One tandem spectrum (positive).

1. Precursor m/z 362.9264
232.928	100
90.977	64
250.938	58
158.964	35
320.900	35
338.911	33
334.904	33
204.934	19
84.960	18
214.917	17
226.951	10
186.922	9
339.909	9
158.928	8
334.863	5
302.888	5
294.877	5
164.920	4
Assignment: Reads as inorganic or metal-containing ion. (p = 0.80). RT 18 s.

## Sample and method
Instrument: Q Exactive
Study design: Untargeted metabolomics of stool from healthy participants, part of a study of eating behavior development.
Method: C18 RP-UHPLC, Q Exactive, positive mode
Run type: standard
Dataset: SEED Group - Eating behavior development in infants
